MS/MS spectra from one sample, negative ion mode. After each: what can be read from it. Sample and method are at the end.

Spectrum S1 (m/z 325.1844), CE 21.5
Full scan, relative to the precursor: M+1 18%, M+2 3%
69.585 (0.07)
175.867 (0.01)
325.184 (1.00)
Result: Ion formula C18H29O3S-; adduct and structure open. This scan alone may not settle the call. tR 2.1 min.

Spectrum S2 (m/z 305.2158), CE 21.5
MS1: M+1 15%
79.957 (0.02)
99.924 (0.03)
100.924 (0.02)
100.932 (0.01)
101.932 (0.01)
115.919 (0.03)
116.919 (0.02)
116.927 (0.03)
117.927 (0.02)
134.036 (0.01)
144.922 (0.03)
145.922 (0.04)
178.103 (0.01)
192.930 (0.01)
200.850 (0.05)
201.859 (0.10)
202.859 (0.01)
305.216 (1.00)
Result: Ion formula probably C16H33O3S-. tR 2.1 min.

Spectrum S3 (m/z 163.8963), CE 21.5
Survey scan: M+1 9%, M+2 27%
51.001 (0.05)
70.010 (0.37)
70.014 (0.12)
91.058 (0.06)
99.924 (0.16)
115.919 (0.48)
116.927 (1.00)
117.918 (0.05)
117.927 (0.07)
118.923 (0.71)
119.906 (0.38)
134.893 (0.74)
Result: Reads as inorganic or metal-containing ion. Estimated probability 0.80. tR 2.1 min.

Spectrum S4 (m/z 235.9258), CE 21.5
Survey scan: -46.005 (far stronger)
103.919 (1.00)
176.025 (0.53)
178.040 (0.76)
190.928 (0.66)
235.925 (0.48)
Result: Reads as inorganic or metal-containing ion. This scan alone may not settle the call. Estimated probability 0.78. tR 2.1 min.

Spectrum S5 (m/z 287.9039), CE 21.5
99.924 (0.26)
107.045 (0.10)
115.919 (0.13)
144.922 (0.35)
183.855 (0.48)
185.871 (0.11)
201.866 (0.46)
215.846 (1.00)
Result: Reads as inorganic or metal-containing ion. Estimated probability 0.80. tR 2.1 min.

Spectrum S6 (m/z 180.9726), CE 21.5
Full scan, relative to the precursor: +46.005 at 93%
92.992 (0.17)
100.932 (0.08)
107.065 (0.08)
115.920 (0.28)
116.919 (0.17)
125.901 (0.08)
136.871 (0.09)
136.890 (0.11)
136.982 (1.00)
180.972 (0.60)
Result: Reads as inorganic or metal-containing ion. Estimated probability 0.80. tR 2.1 min.

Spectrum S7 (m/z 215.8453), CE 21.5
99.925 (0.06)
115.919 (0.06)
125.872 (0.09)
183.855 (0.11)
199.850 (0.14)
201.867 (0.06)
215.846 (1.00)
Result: Reads as inorganic or metal-containing ion. Estimated probability 0.80. tR 2.1 min.

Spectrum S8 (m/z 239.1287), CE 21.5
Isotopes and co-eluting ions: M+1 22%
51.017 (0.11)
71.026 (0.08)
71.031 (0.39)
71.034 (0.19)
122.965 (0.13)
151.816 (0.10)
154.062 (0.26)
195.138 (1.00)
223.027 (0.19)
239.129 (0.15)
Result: Ion formula C13H19O4-; adduct and structure open. This scan alone may not settle the call. tR 2.1 min.

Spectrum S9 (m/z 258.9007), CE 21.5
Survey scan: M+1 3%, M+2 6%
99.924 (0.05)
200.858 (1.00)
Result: Reads as inorganic or metal-containing ion. This scan alone may not settle the call. Estimated probability 0.78. tR 2.1 min.

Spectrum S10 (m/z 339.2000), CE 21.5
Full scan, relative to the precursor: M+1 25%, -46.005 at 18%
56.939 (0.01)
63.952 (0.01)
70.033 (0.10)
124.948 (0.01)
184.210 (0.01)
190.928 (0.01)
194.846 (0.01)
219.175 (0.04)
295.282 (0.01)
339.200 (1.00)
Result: Ion formula C19H31O3S-; adduct and structure open. This scan alone may not settle the call. tR 2.1 min.

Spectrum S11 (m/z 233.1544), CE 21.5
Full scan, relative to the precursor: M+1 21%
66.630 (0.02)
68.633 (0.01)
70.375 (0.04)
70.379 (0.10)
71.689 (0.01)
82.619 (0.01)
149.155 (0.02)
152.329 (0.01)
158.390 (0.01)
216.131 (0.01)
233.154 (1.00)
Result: Ion formula probably C15H21O2-. Possibly formed in the source. tR 2.1 min.

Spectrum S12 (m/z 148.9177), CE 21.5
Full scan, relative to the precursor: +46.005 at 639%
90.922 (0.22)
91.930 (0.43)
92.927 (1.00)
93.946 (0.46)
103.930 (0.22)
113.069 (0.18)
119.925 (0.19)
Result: Reads as inorganic or metal-containing ion. Estimated probability 0.80. tR 2.1 min.

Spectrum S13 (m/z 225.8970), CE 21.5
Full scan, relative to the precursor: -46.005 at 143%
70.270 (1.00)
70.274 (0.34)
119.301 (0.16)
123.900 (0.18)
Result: Reads as inorganic or metal-containing ion. This scan alone may not settle the call. Estimated probability 0.78. tR 2.1 min.

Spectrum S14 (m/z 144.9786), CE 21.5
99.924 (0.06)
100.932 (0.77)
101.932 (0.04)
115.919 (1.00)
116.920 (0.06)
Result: Reads as inorganic or metal-containing ion. Estimated probability 0.80. The spectrum may be mixed. tR 2.1 min.

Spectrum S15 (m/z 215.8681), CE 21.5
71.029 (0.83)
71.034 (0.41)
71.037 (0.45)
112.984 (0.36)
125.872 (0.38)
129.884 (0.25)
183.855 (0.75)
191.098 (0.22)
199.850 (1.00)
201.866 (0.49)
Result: Reads as inorganic or metal-containing ion. Estimated probability 0.65. tR 2.1 min.

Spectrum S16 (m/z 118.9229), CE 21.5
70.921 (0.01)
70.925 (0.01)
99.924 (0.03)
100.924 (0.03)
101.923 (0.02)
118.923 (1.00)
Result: Reads as inorganic or metal-containing ion. Estimated probability 0.80. tR 2.1 min.

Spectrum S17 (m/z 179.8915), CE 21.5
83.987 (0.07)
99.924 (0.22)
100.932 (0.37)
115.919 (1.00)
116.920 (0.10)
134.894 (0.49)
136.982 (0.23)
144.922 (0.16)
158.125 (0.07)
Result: Reads as inorganic or metal-containing ion. Estimated probability 0.80. tR 2.1 min.

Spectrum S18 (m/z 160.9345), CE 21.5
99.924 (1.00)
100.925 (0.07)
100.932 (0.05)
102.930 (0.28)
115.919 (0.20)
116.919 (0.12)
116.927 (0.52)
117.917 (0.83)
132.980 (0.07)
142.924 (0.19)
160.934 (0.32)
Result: Reads as inorganic or metal-containing ion. Estimated probability 0.80. The spectrum may be mixed. tR 2.1 min.

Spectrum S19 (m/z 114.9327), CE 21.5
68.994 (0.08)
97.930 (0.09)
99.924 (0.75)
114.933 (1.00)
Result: Reads as inorganic or metal-containing ion. This scan alone may not settle the call. Estimated probability 0.78. tR 2.2 min.

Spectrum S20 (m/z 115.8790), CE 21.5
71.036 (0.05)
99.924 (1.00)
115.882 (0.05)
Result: Reads as inorganic or metal-containing ion. This scan alone may not settle the call. Estimated probability 0.78. The spectrum may be mixed. tR 2.2 min.

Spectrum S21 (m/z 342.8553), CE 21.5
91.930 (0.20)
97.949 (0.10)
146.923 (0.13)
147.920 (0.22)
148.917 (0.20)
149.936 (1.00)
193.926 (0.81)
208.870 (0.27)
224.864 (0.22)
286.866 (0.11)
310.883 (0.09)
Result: Reads as inorganic or metal-containing ion. Estimated probability 0.80. tR 2.2 min.

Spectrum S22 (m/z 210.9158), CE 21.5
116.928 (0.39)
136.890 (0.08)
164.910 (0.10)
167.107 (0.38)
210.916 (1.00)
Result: Reads as inorganic or metal-containing ion. Estimated probability 0.65. tR 2.2 min.

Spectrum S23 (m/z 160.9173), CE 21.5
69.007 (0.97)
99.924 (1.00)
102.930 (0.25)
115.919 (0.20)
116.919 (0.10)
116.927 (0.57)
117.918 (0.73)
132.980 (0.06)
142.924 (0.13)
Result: Reads as inorganic or metal-containing ion. Estimated probability 0.80. The spectrum may be mixed. tR 2.2 min.

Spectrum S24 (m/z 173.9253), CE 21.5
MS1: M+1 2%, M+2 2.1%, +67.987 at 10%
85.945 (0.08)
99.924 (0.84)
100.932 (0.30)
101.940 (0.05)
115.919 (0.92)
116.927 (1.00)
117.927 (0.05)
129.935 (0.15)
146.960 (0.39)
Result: Reads as inorganic or metal-containing ion. Estimated probability 0.80. tR 2.2 min.

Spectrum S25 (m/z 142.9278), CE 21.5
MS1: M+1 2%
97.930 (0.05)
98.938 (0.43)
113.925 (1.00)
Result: Reads as inorganic or metal-containing ion. This scan alone may not settle the call. Estimated probability 0.78. tR 2.2 min.

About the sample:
Source: Solanum lycopersicum
Instrument: Thermo Q Exactive Plus Orbitrap
Preparation in this study: Roots ground in liquid nitrogen, extracted with isopropanol/chloroform/water plus EquiSPLASH standard; C30 reversed-phase UHPLC, Q Exactive Plus, data-dependent MS/MS, positive and negative mode.
Study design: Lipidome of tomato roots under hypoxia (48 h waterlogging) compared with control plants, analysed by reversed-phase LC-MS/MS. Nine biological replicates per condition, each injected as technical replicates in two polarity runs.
This injection: strain: Moneymaker; method: C30 reversed phase, negative mode; extract: isopropanol/chloroform/methanol lipid extraction; treatment: control (no waterlogging); material: roots
Data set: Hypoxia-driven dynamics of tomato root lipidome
